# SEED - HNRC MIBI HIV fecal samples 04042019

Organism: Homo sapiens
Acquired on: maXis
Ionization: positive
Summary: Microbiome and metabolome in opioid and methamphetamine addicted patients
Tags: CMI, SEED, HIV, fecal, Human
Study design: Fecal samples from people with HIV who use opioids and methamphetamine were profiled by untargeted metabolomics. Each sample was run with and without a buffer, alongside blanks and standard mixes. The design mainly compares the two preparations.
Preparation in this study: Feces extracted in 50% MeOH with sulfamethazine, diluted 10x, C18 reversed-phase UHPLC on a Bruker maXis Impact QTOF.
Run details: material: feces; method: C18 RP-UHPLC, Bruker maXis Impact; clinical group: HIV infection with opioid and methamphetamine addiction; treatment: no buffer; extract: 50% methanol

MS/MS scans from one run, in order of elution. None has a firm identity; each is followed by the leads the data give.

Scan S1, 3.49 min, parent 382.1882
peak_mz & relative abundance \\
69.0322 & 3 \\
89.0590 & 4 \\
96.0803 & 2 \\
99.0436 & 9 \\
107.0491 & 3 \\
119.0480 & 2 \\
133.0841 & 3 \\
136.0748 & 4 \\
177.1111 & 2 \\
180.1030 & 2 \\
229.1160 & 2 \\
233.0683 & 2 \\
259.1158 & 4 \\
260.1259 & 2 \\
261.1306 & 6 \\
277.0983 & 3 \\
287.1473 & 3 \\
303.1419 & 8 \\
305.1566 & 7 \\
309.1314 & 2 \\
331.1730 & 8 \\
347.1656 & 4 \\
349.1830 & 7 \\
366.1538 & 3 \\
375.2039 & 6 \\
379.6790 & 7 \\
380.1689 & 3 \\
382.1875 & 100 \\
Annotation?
Fragments with one fitting formula: 107.0491 C7H7O+, 96.0803 C6H10N+, 89.0590 C4H9O2+. Often a marker: 89.0590 (polyethylene glycol unit); isomers are possible. No confident formula. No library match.

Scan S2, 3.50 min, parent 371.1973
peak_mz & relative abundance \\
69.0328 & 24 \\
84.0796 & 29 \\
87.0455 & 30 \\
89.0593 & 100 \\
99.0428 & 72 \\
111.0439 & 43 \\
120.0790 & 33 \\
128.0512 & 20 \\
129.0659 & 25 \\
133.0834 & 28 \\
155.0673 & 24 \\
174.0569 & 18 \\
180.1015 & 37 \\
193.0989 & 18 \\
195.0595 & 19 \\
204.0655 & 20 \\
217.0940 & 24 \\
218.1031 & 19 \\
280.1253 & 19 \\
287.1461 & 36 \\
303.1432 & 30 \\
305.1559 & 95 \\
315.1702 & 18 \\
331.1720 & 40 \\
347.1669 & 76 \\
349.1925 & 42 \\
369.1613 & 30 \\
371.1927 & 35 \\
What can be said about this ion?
Fragments with one fitting formula: 111.0439 C6H7O2+, 89.0593 C4H9O2+, 84.0796 C5H10N+. Often a marker: 89.0593 (polyethylene glycol unit), 84.0796 (lysine or pipecolate immonium); isomers are possible. No confident formula. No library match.

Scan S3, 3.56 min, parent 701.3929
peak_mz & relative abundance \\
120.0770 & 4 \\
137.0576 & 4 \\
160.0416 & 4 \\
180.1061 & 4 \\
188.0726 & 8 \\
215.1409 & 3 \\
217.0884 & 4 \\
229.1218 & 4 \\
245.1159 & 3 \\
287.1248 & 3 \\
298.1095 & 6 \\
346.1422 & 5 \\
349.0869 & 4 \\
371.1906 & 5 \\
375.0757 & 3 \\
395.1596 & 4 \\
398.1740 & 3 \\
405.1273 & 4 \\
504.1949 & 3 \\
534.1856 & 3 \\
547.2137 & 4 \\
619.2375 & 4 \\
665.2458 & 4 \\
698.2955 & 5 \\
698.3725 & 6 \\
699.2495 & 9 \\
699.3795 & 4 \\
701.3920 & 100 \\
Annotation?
The ion is C30H62NaO16+. This ion alone may not settle the call.

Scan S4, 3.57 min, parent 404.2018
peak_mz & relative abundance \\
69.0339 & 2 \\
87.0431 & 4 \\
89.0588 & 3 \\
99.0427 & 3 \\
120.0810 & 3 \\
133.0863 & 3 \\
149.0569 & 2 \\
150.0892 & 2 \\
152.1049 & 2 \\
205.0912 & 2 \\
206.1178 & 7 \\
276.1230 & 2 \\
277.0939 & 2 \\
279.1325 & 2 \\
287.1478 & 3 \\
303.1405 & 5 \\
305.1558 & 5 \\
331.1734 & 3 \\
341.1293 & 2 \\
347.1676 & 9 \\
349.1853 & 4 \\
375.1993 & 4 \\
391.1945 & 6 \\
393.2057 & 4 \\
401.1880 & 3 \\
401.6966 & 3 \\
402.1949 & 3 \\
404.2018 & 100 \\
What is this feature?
Fragments with one fitting formula: 120.0810 C8H10N+, 89.0588 C4H9O2+, 87.0431 C4H7O2+, 69.0339 C4H5O+. Often a marker: 120.0810 (phenylalanine immonium), 89.0588 (polyethylene glycol unit); isomers are possible. No confident formula. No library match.

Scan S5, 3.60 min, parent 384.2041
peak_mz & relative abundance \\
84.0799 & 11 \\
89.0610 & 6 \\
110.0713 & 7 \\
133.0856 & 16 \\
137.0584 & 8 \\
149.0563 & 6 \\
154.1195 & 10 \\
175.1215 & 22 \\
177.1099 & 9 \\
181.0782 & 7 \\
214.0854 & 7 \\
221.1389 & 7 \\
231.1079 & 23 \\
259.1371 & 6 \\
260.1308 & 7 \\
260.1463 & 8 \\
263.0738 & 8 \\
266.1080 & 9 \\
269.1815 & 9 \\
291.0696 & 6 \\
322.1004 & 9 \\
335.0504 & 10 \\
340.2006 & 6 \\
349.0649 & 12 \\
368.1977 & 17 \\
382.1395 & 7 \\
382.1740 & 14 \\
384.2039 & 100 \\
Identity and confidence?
Tentative composition C23H27N3NaO+. A better scan would help confirm this.

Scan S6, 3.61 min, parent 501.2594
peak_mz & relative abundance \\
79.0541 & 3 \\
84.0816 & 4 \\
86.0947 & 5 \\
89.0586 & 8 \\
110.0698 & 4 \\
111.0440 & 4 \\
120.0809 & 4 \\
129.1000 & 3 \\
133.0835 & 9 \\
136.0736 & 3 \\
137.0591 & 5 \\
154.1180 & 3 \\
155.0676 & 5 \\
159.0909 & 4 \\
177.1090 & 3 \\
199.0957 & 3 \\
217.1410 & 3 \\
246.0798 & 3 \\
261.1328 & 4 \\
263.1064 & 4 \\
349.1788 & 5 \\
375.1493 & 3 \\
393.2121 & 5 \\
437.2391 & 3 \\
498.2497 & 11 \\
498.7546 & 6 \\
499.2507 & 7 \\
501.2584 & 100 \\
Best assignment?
Fragments with one fitting formula: 159.0909 C10H11N2+, 120.0809 C8H10N+, 111.0440 C6H7O2+, 110.0698 C5H8N3+, 89.0586 C4H9O2+, 79.0541 C6H7+. Often a marker: 159.0909 (tryptophan immonium), 120.0809 (phenylalanine immonium), 110.0698 (histidine immonium); isomers are possible. No confident formula. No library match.

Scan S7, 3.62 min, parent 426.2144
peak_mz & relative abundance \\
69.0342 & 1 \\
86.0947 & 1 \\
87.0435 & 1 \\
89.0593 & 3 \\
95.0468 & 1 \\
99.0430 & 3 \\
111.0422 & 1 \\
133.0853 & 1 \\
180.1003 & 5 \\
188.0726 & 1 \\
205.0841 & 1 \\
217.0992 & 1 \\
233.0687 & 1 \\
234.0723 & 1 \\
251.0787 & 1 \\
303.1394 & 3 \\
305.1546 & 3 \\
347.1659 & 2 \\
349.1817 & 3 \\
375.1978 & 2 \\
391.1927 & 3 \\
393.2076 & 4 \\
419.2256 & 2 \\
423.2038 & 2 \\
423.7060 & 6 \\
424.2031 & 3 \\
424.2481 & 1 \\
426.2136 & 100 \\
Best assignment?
Tentative composition C22H28N5O4+. A better scan would help confirm this.

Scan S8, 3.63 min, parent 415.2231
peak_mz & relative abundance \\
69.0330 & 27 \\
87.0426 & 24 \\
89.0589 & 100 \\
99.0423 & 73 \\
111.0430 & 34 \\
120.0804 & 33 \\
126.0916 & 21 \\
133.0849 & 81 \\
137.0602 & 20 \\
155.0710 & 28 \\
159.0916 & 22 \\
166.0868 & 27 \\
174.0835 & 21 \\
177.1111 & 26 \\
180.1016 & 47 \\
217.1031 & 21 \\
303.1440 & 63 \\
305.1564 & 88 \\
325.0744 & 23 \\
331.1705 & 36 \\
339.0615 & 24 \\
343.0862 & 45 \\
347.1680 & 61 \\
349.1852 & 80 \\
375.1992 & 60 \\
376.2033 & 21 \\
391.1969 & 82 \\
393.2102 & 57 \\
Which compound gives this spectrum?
Tentative composition C23H31N2O5+. A better scan would help confirm this.

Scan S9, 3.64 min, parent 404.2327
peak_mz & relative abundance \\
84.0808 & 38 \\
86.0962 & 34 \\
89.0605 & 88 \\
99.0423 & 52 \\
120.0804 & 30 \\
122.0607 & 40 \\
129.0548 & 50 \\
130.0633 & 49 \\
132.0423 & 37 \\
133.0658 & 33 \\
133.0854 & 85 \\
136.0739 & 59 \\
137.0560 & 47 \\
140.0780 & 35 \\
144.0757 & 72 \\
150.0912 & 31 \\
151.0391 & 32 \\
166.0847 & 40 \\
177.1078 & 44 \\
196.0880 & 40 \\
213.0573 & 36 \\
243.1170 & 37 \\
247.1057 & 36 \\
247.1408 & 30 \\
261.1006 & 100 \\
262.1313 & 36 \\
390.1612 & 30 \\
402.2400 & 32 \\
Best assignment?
Tentative composition C25H30N3O2+.

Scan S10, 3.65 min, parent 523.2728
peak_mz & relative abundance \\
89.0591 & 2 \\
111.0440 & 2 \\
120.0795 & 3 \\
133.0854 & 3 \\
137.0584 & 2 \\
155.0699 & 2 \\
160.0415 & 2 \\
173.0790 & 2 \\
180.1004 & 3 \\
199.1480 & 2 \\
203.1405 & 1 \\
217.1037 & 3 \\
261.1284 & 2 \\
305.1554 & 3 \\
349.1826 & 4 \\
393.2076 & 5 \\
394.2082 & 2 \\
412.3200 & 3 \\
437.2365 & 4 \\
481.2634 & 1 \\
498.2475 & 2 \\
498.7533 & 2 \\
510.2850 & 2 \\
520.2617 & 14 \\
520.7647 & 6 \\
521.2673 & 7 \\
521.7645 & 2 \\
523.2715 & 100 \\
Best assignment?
Fragments with one fitting formula: 155.0699 C8H11O3+, 133.0854 C6H13O3+, 120.0795 C8H10N+, 111.0440 C6H7O2+, 89.0591 C4H9O2+. Often a marker: 133.0854 (polyethylene glycol unit), 120.0795 (phenylalanine immonium), 89.0591 (polyethylene glycol unit); isomers are possible. No confident formula. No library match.

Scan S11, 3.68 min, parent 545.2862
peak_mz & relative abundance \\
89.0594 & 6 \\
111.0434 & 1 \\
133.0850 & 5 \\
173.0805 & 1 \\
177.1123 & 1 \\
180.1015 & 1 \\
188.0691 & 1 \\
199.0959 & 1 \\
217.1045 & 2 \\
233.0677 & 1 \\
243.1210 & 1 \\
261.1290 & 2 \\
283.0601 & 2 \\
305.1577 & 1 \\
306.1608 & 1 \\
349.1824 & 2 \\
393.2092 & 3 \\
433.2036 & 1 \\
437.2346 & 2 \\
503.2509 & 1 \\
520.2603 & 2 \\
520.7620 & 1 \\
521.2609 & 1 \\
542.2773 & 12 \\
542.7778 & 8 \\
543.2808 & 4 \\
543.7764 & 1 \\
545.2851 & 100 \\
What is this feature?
Fragments with one fitting formula: 89.0594 C4H9O2+. Often a marker: 89.0594 (polyethylene glycol unit); isomers are possible. No confident formula. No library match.

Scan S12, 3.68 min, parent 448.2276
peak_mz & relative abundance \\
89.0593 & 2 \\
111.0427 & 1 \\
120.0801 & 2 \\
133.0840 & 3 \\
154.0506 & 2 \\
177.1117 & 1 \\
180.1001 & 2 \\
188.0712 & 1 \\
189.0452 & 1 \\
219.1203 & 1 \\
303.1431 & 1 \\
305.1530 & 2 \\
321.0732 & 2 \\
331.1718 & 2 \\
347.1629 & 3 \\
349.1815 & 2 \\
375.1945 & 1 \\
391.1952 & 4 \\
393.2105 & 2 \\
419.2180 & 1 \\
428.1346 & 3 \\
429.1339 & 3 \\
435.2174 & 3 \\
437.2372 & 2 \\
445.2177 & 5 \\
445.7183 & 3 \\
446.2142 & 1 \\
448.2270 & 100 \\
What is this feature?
Fragments with one fitting formula: 120.0801 C8H10N+, 89.0593 C4H9O2+. Often a marker: 120.0801 (phenylalanine immonium), 89.0593 (polyethylene glycol unit); isomers are possible. No confident formula. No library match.

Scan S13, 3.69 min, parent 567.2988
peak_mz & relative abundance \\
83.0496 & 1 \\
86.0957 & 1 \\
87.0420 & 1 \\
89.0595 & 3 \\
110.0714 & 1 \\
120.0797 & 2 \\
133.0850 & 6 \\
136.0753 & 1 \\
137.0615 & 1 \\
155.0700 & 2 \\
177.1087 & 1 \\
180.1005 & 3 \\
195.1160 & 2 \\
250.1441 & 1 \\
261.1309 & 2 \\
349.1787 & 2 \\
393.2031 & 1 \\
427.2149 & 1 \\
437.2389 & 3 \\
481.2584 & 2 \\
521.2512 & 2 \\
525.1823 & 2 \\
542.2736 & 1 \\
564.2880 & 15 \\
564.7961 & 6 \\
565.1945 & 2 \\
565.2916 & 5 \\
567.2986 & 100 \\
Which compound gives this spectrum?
Fragments with one fitting formula: 155.0700 C8H11O3+, 136.0753 C8H10NO+, 120.0797 C8H10N+, 89.0595 C4H9O2+, 86.0957 C5H12N+, 83.0496 C5H7O+. Often a marker: 89.0595 (polyethylene glycol unit); isomers are possible. No confident formula. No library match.

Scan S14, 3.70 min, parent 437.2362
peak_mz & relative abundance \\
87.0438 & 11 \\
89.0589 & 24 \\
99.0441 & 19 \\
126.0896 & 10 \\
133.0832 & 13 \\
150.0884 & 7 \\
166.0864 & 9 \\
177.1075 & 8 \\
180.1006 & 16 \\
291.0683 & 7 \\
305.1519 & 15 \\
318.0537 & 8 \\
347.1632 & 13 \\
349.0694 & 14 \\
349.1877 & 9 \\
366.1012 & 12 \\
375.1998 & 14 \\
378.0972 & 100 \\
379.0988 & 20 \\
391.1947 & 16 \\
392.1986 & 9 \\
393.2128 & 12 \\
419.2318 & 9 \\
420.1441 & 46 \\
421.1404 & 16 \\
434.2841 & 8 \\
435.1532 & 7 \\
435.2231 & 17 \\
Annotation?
Fragments with one fitting formula: 99.0441 C5H7O2+, 89.0589 C4H9O2+, 87.0438 C4H7O2+. Often a marker: 89.0589 (polyethylene glycol unit); isomers are possible. No confident formula. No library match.

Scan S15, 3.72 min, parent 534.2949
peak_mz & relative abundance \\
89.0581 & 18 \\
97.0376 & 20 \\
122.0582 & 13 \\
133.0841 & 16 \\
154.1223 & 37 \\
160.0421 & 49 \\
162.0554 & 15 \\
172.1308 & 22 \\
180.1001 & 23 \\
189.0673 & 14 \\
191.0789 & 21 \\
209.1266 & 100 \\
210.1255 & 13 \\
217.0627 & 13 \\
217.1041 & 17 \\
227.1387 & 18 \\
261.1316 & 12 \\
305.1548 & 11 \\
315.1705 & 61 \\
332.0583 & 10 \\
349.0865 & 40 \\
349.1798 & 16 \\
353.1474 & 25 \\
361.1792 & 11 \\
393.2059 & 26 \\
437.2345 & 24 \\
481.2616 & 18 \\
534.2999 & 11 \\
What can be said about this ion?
Fragments with one fitting formula: 154.1223 C9H16NO+. No confident formula. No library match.

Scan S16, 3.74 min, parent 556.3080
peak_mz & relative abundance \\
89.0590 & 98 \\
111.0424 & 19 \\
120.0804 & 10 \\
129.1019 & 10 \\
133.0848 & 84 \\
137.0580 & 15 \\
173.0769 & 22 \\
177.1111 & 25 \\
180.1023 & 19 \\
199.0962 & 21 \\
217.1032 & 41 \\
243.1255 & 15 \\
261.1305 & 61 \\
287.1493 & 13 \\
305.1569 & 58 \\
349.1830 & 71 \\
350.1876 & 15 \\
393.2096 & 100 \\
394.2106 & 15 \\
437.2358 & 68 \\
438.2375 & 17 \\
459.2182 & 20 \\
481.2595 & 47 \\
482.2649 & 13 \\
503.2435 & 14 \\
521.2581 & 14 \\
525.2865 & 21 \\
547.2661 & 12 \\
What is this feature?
Fragments with one fitting formula: 129.1019 C6H13N2O+, 120.0804 C8H10N+, 89.0590 C4H9O2+. Often a marker: 89.0590 (polyethylene glycol unit); isomers are possible. No confident formula. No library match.

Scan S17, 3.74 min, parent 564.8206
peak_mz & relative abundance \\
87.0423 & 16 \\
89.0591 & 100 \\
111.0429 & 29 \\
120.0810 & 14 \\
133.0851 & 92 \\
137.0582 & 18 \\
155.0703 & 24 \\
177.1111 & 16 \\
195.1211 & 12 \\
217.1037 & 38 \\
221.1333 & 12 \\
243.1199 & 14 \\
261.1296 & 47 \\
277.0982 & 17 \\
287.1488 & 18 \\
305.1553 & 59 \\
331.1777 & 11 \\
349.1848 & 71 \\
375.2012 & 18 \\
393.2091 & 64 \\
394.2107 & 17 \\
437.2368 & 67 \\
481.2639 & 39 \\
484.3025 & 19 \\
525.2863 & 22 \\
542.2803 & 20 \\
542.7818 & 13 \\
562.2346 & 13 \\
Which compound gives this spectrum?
Fragments with one fitting formula: 155.0703 C8H11O3+, 120.0810 C8H10N+, 89.0591 C4H9O2+. Often a marker: 89.0591 (polyethylene glycol unit); isomers are possible. No confident formula. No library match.

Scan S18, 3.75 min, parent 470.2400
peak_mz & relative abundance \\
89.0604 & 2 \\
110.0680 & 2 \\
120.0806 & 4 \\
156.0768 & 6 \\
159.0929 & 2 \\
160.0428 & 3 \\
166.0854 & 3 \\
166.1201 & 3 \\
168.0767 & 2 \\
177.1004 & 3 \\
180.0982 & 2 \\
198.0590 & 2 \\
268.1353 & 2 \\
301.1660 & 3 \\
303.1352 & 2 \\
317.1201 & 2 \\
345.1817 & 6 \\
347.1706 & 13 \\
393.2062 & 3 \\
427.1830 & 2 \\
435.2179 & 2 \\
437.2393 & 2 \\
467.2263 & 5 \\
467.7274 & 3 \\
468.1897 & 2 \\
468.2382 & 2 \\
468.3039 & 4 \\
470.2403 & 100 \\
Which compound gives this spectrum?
Fragments with one fitting formula: 120.0806 C8H10N+. Often a marker: 120.0806 (phenylalanine immonium); isomers are possible. No confident formula. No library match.

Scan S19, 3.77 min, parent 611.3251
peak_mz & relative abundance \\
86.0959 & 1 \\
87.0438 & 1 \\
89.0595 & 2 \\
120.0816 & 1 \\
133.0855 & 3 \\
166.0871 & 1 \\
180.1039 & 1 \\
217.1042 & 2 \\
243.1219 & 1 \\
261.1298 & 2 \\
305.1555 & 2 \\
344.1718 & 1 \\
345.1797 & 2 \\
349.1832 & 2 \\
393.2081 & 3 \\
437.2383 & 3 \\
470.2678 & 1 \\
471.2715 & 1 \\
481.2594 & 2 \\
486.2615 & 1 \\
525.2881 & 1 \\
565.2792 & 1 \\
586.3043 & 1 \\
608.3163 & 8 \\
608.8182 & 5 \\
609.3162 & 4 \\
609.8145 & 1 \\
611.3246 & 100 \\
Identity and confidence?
Fragments with one fitting formula: 133.0855 C6H13O3+, 89.0595 C4H9O2+, 87.0438 C4H7O2+, 86.0959 C5H12N+. Often a marker: 133.0855 (polyethylene glycol unit), 89.0595 (polyethylene glycol unit); isomers are possible. No confident formula. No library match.
